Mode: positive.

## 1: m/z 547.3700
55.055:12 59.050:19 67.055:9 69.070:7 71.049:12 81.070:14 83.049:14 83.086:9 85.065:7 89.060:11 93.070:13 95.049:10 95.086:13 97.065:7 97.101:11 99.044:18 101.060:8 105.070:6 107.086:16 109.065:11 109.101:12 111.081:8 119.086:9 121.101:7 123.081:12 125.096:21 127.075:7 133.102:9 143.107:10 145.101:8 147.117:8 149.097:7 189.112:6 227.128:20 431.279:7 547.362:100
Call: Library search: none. No confident formula. Fragments with one fitting formula: 149.097 C10H13O+, 147.117 C11H15+, 145.101 C11H13+, 143.107 C8H15O2+, 133.102 C10H13+, 121.101 C9H13+, 119.086 C9H11+, 109.101 C8H13+, 107.086 C8H11+, 105.070 C8H9+, 97.101 C7H13+, 95.086 C7H11+, 93.070 C7H9+, 89.060 C4H9O2+, 85.065 C5H9O+, 83.086 C6H11+, 81.070 C6H9+, 71.049 C4H7O+, 69.070 C5H9+, 67.055 C5H7+, 59.050 C3H7O+, 55.055 C4H7+. Possible markers: 89.060 (polyethylene glycol unit). Retention 204 s.

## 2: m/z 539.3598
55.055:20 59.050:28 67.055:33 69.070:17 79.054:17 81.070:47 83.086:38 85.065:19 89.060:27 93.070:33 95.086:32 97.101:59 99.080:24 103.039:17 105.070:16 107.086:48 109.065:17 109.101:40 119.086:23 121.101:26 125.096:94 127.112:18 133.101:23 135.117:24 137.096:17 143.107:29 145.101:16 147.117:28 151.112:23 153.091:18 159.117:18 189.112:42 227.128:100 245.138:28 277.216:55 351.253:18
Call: Tentative composition C30H51O8+. Retention 205 s.
Peak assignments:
  55.055 C4H7+
  59.050 C3H7O+
  67.055 C5H7+
  69.070 C5H9+
  79.054 C6H7+
  81.070 C6H9+
  83.086 C6H11+
  85.065 C5H9O+
  93.070 C7H9+
  95.086 C7H11+
  97.101 C7H13+
  99.080 C6H11O+
  103.039 C4H7O3+
  105.070 C8H9+
  107.086 C8H11+
  109.065 C7H9O+
  109.101 C8H13+
  119.086 C9H11+
  121.101 C9H13+
  125.096 C8H13O+
  127.112 C8H15O+
  133.101 C10H13+
  135.117 C10H15+
  137.096 C9H13O+
  143.107 C8H15O2+
  145.101 C11H13+
  147.117 C11H15+
  151.112 C10H15O+
  153.091 C9H13O2+
  159.117 C12H15+
  189.112 C9H17O4+
  227.128 C12H19O4+
  245.138 C12H21O5+
  277.216 C18H29O2+
  351.253 C21H35O4+

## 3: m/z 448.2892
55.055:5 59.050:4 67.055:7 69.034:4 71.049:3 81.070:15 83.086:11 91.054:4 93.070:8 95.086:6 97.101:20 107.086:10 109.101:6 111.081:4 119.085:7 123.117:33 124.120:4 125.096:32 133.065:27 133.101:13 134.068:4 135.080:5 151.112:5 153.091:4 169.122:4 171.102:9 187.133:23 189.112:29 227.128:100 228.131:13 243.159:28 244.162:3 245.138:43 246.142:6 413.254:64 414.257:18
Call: Tentative composition C22H42NO8+. Retention 203 s.
Peak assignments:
  55.055 C4H7+
  67.055 C5H7+
  69.034 C4H5O+
  81.070 C6H9+
  83.086 C6H11+
  93.070 C7H9+
  95.086 C7H11+
  97.101 C7H13+
  107.086 C8H11+
  109.101 C8H13+
  111.081 C7H11O+
  119.085 C9H11+
  123.117 C9H15+
  125.096 C8H13O+
  133.065 C9H9O+
  133.101 C10H13+
  135.080 C9H11O+
  151.112 C10H15O+
  169.122 C10H17O2+
  171.102 C9H15O3+
  187.133 C10H19O3+
  189.112 C9H17O4+
  227.128 C12H19O4+
  243.159 C13H23O4+
  245.138 C12H21O5+
  413.254 C22H37O7+ loss of H2O + NH3

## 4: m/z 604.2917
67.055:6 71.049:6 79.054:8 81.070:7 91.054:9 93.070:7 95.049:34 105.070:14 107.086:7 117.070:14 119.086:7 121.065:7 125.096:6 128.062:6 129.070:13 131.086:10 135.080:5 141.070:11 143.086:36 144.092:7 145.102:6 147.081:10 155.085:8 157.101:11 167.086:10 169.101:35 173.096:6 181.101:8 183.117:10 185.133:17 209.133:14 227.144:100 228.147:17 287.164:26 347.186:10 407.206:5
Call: Likely formula C28H42O13 ([M+NH4]+, ion C28H46NO13+). This scan alone may not settle the call. Retention 201 s.
Peak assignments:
  67.055 C5H7+
  71.049 C4H7O+
  79.054 C6H7+
  81.070 C6H9+
  91.054 C7H7+
  93.070 C7H9+
  95.049 C6H7O+
  105.070 C8H9+
  107.086 C8H11+
  117.070 C9H9+
  119.086 C9H11+
  121.065 C8H9O+
  125.096 C8H13O+
  129.070 C10H9+
  131.086 C10H11+
  135.080 C9H11O+
  141.070 C11H9+
  143.086 C11H11+
  145.102 C11H13+
  147.081 C10H11O+
  155.085 C12H11+
  157.101 C12H13+
  167.086 C13H11+
  169.101 C13H13+
  173.096 C12H13O+
  181.101 C14H13+
  183.117 C14H15+
  185.133 C14H17+
  209.133 C16H17+
  227.144 C16H19O+
  287.164 C18H23O3+
  347.186 C20H27O5+
  407.206 C22H31O7+

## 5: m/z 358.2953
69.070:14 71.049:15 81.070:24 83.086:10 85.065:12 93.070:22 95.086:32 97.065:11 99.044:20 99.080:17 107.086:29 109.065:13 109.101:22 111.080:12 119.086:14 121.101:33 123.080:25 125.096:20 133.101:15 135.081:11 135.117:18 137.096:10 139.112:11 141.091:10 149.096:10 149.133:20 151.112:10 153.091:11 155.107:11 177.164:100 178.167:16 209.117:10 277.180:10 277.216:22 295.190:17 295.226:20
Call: Likely formula C20H36O4 ([M+NH4]+, ion C20H40NO4+). Retention 201 s.
Peak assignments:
  69.070 C5H9+
  71.049 C4H7O+
  81.070 C6H9+
  83.086 C6H11+
  85.065 C5H9O+
  93.070 C7H9+
  95.086 C7H11+
  97.065 C6H9O+
  99.044 C5H7O2+
  99.080 C6H11O+
  107.086 C8H11+
  109.065 C7H9O+
  109.101 C8H13+
  111.080 C7H11O+
  119.086 C9H11+
  121.101 C9H13+
  123.080 C8H11O+
  125.096 C8H13O+
  133.101 C10H13+
  135.081 C9H11O+
  135.117 C10H15+
  137.096 C9H13O+
  139.112 C9H15O+
  141.091 C8H13O2+
  149.096 C10H13O+
  149.133 C11H17+
  151.112 C10H15O+
  153.091 C9H13O2+
  155.107 C9H15O2+
  177.164 C13H21+
  277.216 C18H29O2+ loss of C2H11NO2
  295.226 C18H31O3+ loss of C2H9NO

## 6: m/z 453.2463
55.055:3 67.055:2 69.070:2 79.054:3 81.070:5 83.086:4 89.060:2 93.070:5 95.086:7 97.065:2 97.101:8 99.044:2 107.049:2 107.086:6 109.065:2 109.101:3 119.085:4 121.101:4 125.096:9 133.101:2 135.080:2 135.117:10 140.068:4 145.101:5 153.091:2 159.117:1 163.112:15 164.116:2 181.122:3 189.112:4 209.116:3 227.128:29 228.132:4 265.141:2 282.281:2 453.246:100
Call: Tentative composition C24H37O8+. This ion alone may not settle the call. Retention 202 s.
Peak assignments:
  55.055 C4H7+
  67.055 C5H7+
  69.070 C5H9+
  79.054 C6H7+
  81.070 C6H9+
  83.086 C6H11+
  89.060 C4H9O2+
  93.070 C7H9+
  95.086 C7H11+
  97.065 C6H9O+
  97.101 C7H13+
  99.044 C5H7O2+
  107.049 C7H7O+
  107.086 C8H11+
  109.065 C7H9O+
  109.101 C8H13+
  119.085 C9H11+
  121.101 C9H13+
  125.096 C8H13O+
  133.101 C10H13+
  135.080 C9H11O+
  135.117 C10H15+
  145.101 C11H13+
  153.091 C9H13O2+
  159.117 C12H15+
  163.112 C11H15O+
  181.122 C11H17O2+
  189.112 C9H17O4+
  227.128 C12H19O4+
  453.246 C24H37O8+ precursor

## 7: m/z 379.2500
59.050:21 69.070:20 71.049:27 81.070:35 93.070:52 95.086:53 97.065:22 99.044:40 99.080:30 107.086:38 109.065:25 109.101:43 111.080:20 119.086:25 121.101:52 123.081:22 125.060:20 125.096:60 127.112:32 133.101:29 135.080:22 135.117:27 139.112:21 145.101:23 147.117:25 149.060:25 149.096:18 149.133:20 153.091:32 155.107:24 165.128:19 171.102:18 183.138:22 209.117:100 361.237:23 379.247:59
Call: Likely formula C22H34O5 ([M+H]+, ion C22H35O5+). Retention 204 s.
Peak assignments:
  59.050 C3H7O+
  69.070 C5H9+
  71.049 C4H7O+
  81.070 C6H9+
  93.070 C7H9+
  95.086 C7H11+
  97.065 C6H9O+
  99.044 C5H7O2+
  99.080 C6H11O+
  107.086 C8H11+
  109.065 C7H9O+
  109.101 C8H13+
  111.080 C7H11O+
  119.086 C9H11+
  121.101 C9H13+
  123.081 C8H11O+
  125.060 C7H9O2+
  125.096 C8H13O+
  127.112 C8H15O+
  133.101 C10H13+
  135.080 C9H11O+
  135.117 C10H15+
  139.112 C9H15O+
  145.101 C11H13+
  147.117 C11H15+
  149.060 C9H9O2+
  149.096 C10H13O+
  149.133 C11H17+
  153.091 C9H13O2+
  155.107 C9H15O2+
  165.128 C11H17O+
  171.102 C9H15O3+
  183.138 C11H19O2+
  209.117 C12H17O3+
  361.237 C22H33O4+ loss of H2O
  379.247 C22H35O5+ precursor

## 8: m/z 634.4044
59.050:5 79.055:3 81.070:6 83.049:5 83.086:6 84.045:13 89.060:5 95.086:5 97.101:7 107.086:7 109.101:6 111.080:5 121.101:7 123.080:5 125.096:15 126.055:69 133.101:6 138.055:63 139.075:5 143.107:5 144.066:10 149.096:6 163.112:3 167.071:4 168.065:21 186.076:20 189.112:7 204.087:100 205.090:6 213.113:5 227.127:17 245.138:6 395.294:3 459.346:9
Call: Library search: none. Ranked ion formulas (unconfirmed): C32H61NO9P+ (score 0.10, explains 100%). Fragments with one fitting formula: 144.066 C6H10NO3+, 133.101 C10H13+, 121.101 C9H13+, 109.101 C8H13+, 107.086 C8H11+, 97.101 C7H13+, 95.086 C7H11+, 84.045 C4H6NO+, 83.086 C6H11+, 81.070 C6H9+, 59.050 C3H7O+. Retention 204 s.

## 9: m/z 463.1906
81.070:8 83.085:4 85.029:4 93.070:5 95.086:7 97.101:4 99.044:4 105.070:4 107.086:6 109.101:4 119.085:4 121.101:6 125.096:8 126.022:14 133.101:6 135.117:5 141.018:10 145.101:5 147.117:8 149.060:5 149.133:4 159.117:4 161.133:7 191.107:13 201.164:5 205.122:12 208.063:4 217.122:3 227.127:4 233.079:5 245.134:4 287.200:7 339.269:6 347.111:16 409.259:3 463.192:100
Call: Tentative composition C22H32NaO9+. This scan alone may not settle the call. Retention 204 s.
Peak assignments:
  81.070 C6H9+
  83.085 C6H11+
  85.029 C4H5O2+
  93.070 C7H9+
  95.086 C7H11+
  97.101 C7H13+
  99.044 C5H7O2+
  105.070 C8H9+
  107.086 C8H11+
  109.101 C8H13+
  119.085 C9H11+
  121.101 C9H13+
  125.096 C8H13O+
  133.101 C10H13+
  135.117 C10H15+
  141.018 C6H5O4+
  145.101 C11H13+
  147.117 C11H15+
  149.060 C9H9O2+
  149.133 C11H17+
  159.117 C12H15+
  161.133 C12H17+
  191.107 C12H15O2+
  201.164 C15H21+
  205.122 C13H17O2+
  217.122 C14H17O2+
  227.127 C12H19O4+
  233.079 C11H14NaO4+
  245.134 C19H17+
  287.200 C19H27O2+
  347.111 C16H20NaO7+
  463.192 C22H32NaO9+ precursor

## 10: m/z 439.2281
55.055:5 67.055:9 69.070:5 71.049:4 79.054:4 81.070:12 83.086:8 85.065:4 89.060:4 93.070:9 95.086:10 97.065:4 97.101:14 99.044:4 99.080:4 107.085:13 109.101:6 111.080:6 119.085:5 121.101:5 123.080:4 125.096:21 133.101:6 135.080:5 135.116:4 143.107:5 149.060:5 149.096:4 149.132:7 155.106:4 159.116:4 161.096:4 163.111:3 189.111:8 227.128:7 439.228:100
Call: Likely formula C21H36O8 ([M+Na]+, ion C21H36NaO8+). This scan alone may not settle the call. Retention 201 s.
Peak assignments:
  55.055 C4H7+
  67.055 C5H7+
  69.070 C5H9+
  71.049 C4H7O+
  79.054 C6H7+
  81.070 C6H9+
  83.086 C6H11+
  85.065 C5H9O+
  89.060 C4H9O2+
  93.070 C7H9+
  95.086 C7H11+
  97.065 C6H9O+
  97.101 C7H13+
  99.044 C5H7O2+
  99.080 C6H11O+
  107.085 C8H11+
  109.101 C8H13+
  111.080 C7H11O+
  119.085 C9H11+
  121.101 C9H13+
  123.080 C8H11O+
  125.096 C8H13O+
  133.101 C10H13+
  135.080 C9H11O+
  135.116 C10H15+
  143.107 C8H15O2+
  149.060 C9H9O2+
  149.096 C10H13O+
  149.132 C11H17+
  155.106 C9H15O2+
  159.116 C12H15+
  161.096 C11H13O+
  163.111 C11H15O+
  189.111 C9H17O4+
  227.128 C12H19O4+
  439.228 C21H36NaO8+ precursor

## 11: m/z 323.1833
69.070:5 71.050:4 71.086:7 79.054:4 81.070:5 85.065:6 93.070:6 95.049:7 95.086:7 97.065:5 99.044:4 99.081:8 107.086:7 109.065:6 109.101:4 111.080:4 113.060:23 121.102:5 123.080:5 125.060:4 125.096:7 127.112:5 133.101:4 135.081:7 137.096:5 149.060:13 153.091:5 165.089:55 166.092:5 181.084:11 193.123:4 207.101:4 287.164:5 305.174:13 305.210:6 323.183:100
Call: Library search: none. Ranked ion formulas (unconfirmed): C16H28NaO5+ (score 0.23, explains 88%). Neutral losses: H2O to 305.174. Fragments with one fitting formula: 133.101 C10H13+, 121.102 C9H13+, 109.101 C8H13+, 107.086 C8H11+, 95.086 C7H11+, 93.070 C7H9+, 81.070 C6H9+, 79.054 C6H7+, 71.086 C5H11+, 71.050 C4H7O+, 69.070 C5H9+. Retention 205 s.

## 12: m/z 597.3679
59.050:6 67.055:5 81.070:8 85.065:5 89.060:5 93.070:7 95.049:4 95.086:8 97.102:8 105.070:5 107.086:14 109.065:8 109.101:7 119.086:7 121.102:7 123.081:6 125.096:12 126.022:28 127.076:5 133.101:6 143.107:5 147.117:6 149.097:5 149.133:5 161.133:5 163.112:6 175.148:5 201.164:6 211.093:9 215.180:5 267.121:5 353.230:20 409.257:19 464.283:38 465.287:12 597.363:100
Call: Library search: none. No confident formula. Fragments with one fitting formula: 161.133 C12H17+, 149.133 C11H17+, 149.097 C10H13O+, 147.117 C11H15+, 133.101 C10H13+, 123.081 C8H11O+, 121.102 C9H13+, 119.086 C9H11+, 109.101 C8H13+, 107.086 C8H11+, 105.070 C8H9+, 97.102 C7H13+, 95.086 C7H11+, 93.070 C7H9+, 89.060 C4H9O2+, 81.070 C6H9+, 67.055 C5H7+, 59.050 C3H7O+. Retention 204 s.

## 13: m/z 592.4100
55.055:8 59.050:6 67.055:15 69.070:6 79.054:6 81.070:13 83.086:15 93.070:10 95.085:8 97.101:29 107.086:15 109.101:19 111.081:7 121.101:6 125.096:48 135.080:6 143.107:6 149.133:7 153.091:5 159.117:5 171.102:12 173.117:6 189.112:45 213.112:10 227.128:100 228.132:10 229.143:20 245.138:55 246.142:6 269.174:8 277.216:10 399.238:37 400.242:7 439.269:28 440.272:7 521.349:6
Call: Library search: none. Ranked ion formulas (unconfirmed): C36H54N3O4+ (score 0.09, explains 90%). Fragments with one fitting formula: 159.117 C12H15+, 149.133 C11H17+, 121.101 C9H13+, 109.101 C8H13+, 107.086 C8H11+, 97.101 C7H13+, 95.085 C7H11+, 93.070 C7H9+, 83.086 C6H11+, 81.070 C6H9+, 79.054 C6H7+, 69.070 C5H9+, 67.055 C5H7+, 59.050 C3H7O+, 55.055 C4H7+. Retention 204 s.

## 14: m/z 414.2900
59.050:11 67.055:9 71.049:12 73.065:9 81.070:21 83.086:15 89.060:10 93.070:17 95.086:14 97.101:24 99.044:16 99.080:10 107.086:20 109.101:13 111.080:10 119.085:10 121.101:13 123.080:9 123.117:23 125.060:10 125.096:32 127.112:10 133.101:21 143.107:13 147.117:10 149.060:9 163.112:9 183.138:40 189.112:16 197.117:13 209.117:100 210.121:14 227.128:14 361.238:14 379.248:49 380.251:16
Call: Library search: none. No confident formula. Fragments with one fitting formula: 147.117 C11H15+, 133.101 C10H13+, 123.117 C9H15+, 121.101 C9H13+, 119.085 C9H11+, 109.101 C8H13+, 107.086 C8H11+, 97.101 C7H13+, 95.086 C7H11+, 93.070 C7H9+, 89.060 C4H9O2+, 83.086 C6H11+, 81.070 C6H9+, 73.065 C4H9O+, 71.049 C4H7O+, 67.055 C5H7+, 59.050 C3H7O+. Retention 202 s.

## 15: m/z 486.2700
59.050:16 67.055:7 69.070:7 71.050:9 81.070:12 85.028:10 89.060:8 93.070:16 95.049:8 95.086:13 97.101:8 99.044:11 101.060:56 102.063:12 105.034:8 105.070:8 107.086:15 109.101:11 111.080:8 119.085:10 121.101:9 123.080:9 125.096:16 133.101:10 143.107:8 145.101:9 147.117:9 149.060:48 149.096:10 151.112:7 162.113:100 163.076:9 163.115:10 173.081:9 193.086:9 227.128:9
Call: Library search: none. Ranked ion formulas (unconfirmed): C24H40NO9+ (score 0.43, explains 92%). Fragments with one fitting formula: 147.117 C11H15+, 145.101 C11H13+, 133.101 C10H13+, 125.096 C8H13O+, 121.101 C9H13+, 119.085 C9H11+, 109.101 C8H13+, 107.086 C8H11+, 105.070 C8H9+, 97.101 C7H13+, 95.086 C7H11+, 93.070 C7H9+, 89.060 C4H9O2+, 85.028 C4H5O2+, 81.070 C6H9+, 71.050 C4H7O+, 69.070 C5H9+, 67.055 C5H7+, 59.050 C3H7O+. Retention 205 s.

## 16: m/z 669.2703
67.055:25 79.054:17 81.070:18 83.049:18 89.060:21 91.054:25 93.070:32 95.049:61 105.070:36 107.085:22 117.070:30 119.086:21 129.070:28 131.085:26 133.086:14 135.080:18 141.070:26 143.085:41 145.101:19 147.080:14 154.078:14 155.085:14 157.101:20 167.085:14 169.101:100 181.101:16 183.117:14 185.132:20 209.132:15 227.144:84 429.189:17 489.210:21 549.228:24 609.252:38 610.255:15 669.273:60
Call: Likely formula C30H46O15 ([M+Na]+, ion C30H46NaO15+). This ion alone may not settle the call. Retention 203 s.
Peak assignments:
  67.055 C5H7+
  79.054 C6H7+
  81.070 C6H9+
  83.049 C5H7O+
  89.060 C4H9O2+
  91.054 C7H7+
  93.070 C7H9+
  95.049 C6H7O+
  105.070 C8H9+
  107.085 C8H11+
  117.070 C9H9+
  119.086 C9H11+
  129.070 C10H9+
  131.085 C10H11+
  133.086 C6H13O3+
  135.080 C9H11O+
  141.070 C11H9+
  143.085 C11H11+
  145.101 C11H13+
  147.080 C10H11O+
  154.078 C12H10+•
  155.085 C12H11+
  157.101 C12H13+
  167.085 C13H11+
  169.101 C13H13+
  181.101 C14H13+
  183.117 C14H15+
  185.132 C14H17+
  209.132 C16H17+
  227.144 C16H19O+
  429.189 C22H30NaO7+
  489.210 C24H34NaO9+
  549.228 C26H38NaO11+
  609.252 C28H42NaO13+ loss of C2H4O2
  669.273 C30H46NaO15+ precursor

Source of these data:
Organism: Homo sapiens
Acquired on: Q Exactive
Method: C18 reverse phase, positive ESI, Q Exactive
Time: day 6
Extract: ethanol-water (9:1)
Material: feces
Accession: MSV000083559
